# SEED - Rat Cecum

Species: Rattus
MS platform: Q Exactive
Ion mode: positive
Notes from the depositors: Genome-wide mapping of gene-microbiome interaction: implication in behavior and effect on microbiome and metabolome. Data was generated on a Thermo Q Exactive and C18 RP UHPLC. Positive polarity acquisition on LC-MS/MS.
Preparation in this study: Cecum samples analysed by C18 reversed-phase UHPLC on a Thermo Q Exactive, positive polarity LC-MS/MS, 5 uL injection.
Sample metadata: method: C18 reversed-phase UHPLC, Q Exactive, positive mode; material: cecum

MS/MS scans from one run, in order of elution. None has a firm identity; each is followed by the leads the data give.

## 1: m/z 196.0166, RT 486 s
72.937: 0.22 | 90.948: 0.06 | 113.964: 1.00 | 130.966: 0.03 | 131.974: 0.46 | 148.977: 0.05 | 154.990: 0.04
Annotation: Likely inorganic or metal-containing ion. Estimated probability 0.80.

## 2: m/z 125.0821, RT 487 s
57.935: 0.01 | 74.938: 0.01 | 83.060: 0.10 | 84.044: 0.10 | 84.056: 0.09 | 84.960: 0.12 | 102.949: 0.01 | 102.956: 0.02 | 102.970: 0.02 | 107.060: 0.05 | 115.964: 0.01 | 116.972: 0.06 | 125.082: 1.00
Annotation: Best ion formula, uncertain: C5H9N4+.

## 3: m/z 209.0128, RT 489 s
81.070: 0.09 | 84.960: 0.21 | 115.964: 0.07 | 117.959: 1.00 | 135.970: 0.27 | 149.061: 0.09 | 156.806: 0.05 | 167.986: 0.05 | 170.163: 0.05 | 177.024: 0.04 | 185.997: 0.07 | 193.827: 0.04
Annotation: Likely inorganic or metal-containing ion. Estimated probability 0.80.

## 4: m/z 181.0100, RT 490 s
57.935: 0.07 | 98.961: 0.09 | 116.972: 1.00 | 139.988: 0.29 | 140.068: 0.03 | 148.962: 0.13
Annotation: Likely inorganic or metal-containing ion. Estimated probability 0.80.

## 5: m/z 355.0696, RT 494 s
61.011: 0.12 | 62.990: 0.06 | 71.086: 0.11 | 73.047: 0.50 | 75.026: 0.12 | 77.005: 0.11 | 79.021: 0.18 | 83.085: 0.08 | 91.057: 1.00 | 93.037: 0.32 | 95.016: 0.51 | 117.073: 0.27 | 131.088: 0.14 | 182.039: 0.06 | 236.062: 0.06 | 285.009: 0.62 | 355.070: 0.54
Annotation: Fragments with one fitting formula: 83.085 C6H11+, 71.086 C5H11+.

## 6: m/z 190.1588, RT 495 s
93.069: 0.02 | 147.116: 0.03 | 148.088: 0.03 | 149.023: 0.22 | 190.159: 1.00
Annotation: Composition C13H20N+; not identified further. This scan alone may not settle the call.

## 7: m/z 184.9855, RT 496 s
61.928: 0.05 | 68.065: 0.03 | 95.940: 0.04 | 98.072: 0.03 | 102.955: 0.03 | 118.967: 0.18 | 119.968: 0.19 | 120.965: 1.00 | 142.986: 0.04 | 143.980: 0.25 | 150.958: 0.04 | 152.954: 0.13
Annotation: Likely inorganic or metal-containing ion. Estimated probability 0.80.

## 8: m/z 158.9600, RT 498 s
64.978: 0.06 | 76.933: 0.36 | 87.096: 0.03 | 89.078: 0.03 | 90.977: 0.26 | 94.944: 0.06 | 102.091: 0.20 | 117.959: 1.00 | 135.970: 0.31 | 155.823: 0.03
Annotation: Likely inorganic or metal-containing ion. Estimated probability 0.80.

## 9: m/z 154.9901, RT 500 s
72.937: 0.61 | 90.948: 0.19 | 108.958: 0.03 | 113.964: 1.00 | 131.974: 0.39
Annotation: Likely inorganic or metal-containing ion. Estimated probability 0.80.

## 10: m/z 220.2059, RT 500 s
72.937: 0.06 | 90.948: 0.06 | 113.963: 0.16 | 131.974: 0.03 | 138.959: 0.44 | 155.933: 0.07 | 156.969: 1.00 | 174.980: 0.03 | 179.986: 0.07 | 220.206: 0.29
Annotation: Likely inorganic or metal-containing ion. Estimated probability 0.80.

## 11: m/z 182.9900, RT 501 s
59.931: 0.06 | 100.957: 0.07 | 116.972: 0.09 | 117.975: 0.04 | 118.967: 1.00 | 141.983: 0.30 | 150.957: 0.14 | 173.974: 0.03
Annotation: Likely inorganic or metal-containing ion. Estimated probability 0.80.

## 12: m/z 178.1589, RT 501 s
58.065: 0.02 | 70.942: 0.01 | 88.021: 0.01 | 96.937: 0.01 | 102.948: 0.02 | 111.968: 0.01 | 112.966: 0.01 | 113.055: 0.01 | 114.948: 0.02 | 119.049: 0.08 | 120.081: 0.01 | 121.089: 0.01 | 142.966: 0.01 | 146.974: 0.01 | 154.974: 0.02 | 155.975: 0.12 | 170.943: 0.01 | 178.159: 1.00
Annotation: Composition C12H20N+; not identified further. This scan alone may not settle the call.

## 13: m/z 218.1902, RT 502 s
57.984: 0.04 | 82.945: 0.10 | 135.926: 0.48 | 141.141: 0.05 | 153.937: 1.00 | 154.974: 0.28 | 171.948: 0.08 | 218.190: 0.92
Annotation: Likely inorganic or metal-containing ion. Estimated probability 0.80.

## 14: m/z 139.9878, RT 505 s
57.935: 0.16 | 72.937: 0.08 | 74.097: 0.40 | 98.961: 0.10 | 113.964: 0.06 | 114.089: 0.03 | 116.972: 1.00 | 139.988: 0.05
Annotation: Likely inorganic or metal-containing ion. This scan alone may not settle the call. Estimated probability 0.78.

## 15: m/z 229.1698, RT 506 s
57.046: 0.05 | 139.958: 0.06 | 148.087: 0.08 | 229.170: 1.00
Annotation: Best ion formula, uncertain: C15H21N2+. This scan alone may not settle the call.
